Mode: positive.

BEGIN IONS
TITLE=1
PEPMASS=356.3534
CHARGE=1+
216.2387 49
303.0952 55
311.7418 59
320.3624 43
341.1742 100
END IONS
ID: Ion formula probably C22H46NO2+. tR 16.4 min.

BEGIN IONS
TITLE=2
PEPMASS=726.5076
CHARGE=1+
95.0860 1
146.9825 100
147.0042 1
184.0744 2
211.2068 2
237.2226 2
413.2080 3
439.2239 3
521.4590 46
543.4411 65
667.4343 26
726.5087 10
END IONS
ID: Ion C38H74NNaO8P+, likely [M+Na]+ of C38H74NO8P; structure open. Likely class: Glycerophospholipids. tR 16.4 min.
Peak formulas, by exact mass: 146.9825 C2H5NaO4P+; 521.4590 C33H61O4+; 543.4411 C33H60NaO4+; 667.4343 C35H65NaO8P+ loss of C3H9N; 726.5087 precursor

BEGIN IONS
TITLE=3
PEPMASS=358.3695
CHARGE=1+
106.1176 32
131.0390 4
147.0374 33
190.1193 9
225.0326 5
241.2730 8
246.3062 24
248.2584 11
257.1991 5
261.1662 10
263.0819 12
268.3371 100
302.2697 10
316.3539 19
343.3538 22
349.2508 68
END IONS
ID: Ion formula probably C22H48NO2+. tR 16.3 min.

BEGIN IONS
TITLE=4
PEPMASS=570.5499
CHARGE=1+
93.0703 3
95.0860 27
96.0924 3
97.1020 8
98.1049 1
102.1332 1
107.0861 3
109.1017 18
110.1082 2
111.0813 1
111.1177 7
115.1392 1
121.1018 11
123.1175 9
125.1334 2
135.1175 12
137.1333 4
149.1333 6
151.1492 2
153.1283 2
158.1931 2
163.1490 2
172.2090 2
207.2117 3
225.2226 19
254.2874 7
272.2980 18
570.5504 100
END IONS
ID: Fragments with one fitting formula: 163.1490 C12H19+, 153.1283 C10H17O+, 151.1492 C11H19+, 149.1333 C11H17+, 137.1333 C10H17+, 135.1175 C10H15+, 125.1334 C9H17+, 123.1175 C9H15+, 121.1018 C9H13+, 111.1177 C8H15+, 109.1017 C8H13+, 107.0861 C8H11+, 97.1020 C7H13+, 95.0860 C7H11+, 93.0703 C7H9+. No formula scored well. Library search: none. tR 16.3 min.

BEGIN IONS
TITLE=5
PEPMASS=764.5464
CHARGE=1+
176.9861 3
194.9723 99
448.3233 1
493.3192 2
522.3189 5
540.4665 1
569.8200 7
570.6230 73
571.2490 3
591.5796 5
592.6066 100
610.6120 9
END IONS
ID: Ion formula probably C40H79NO10P+. A better scan would help confirm this. tR 16.3 min.

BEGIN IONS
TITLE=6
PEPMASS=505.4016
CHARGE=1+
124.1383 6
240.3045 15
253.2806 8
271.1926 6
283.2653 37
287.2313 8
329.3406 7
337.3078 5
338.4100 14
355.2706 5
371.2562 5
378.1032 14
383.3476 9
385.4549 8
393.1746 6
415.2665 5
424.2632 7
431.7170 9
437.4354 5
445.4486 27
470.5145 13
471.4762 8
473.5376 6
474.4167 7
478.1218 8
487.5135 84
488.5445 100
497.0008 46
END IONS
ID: Ion formula probably C30H53N2O4+. A better scan would help confirm this. Much of the strong signal is not assigned to this ion. tR 16.4 min.

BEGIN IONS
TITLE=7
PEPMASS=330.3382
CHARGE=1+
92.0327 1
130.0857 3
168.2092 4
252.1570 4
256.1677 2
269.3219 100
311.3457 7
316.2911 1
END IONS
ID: Ion C20H44NO2+, likely [M+NH4]+ of C20H40O2; structure open. tR 16.3 min.
Peak formulas, by exact mass: 269.3219 C19H41+ loss of CH3NO2
Chance of each structure for C20H40O2 [M+NH4]+: eicosanoate, CCCCCCCCCCCCCCCCCCCC(=O)O 0.49; ethyl stearate, CCCCCCCCCCCCCCCCCC(=O)OCC 0.06; Decyl decanoate, CCCCCCCCCCOC(=O)CCCCCCCCC 0.04; none of these 0.41

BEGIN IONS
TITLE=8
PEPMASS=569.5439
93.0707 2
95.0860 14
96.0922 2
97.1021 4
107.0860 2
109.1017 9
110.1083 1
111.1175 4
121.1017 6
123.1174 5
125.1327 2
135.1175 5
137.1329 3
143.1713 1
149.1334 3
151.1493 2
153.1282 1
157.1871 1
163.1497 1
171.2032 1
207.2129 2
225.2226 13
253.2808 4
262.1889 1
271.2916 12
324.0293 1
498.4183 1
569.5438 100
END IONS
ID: Fragments with one fitting formula: 153.1282 C10H17O+, 151.1493 C11H19+, 149.1334 C11H17+, 137.1329 C10H17+, 135.1175 C10H15+, 125.1327 C9H17+, 123.1174 C9H15+, 121.1017 C9H13+, 111.1175 C8H15+, 109.1017 C8H13+, 107.0860 C8H11+, 97.1021 C7H13+, 95.0860 C7H11+, 93.0707 C7H9+. No formula scored well. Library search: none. tR 16.3 min.

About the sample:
Organism: Homo sapiens
Acquired on: LTQ Orbitrap Velos
Sample: time: 48 h; strain: HEK293T; material: cells
Dataset: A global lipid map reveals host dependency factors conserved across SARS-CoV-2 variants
